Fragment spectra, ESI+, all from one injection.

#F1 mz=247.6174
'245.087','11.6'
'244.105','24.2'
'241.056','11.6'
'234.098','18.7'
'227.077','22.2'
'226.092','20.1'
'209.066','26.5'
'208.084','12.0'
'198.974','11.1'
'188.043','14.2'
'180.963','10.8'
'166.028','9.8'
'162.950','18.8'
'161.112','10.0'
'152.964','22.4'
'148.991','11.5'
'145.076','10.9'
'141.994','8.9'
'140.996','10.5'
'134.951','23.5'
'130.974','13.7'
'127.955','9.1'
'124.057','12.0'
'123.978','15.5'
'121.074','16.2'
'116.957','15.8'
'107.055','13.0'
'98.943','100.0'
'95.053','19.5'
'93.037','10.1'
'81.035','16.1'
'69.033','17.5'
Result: Formula: undetermined. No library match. RT = 5.4 min

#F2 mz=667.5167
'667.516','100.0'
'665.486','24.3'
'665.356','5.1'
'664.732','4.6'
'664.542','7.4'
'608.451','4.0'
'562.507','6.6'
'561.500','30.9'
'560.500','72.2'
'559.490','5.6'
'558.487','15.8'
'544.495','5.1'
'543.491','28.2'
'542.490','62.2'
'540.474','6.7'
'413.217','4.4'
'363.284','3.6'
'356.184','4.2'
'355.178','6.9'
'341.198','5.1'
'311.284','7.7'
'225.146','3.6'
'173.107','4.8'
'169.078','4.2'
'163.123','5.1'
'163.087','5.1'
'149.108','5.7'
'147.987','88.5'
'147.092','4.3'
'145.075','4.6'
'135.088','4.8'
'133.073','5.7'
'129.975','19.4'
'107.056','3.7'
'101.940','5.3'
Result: By mass alone: 163.123 C10H15N2+, 149.108 C9H13N2+. Candidate ion formulas, none certain: C36H73N2NaO5P+ (score 0.30, explains 79%). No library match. RT = 9.9 min

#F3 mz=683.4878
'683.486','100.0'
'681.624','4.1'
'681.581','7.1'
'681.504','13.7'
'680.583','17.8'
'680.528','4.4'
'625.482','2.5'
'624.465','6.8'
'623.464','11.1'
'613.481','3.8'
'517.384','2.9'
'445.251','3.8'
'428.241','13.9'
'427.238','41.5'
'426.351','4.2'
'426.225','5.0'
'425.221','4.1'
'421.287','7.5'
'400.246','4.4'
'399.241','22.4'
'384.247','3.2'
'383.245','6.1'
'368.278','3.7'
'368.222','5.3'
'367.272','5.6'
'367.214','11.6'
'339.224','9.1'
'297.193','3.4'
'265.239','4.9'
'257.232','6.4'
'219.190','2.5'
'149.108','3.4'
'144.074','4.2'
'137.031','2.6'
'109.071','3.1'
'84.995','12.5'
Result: Mass differences fit C2H4O2 to 623.464. By mass alone: 149.108 C9H13N2+. Formula: undetermined. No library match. RT = 10.4 min

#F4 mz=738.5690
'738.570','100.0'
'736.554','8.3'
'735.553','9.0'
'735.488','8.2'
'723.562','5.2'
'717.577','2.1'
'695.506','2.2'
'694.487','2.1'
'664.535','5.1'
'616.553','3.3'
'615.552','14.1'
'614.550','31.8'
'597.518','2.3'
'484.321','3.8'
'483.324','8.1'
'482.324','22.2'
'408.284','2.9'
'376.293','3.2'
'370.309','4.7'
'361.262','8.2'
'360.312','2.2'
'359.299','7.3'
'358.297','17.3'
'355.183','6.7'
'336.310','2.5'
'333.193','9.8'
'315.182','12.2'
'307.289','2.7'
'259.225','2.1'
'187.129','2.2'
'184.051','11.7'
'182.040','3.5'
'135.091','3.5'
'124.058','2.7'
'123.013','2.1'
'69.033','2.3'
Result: By mass alone: 135.091 C8H11N2+, 69.033 C4H5O+. Formula: undetermined. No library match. RT = 10.6 min

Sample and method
Source: Sarcophyton glaucum
Mass spectrometer: maXis
Run details: genotype: clade D; material: soft coral tissue, dried; latitude and longitude as deposited: 7.27 N, 134.53 E; method: C18 reverse phase, ESI positive, maXis; extract: dichloromethane-methanol (1:1)
Dataset: Sarcophyton coral samples from Palau
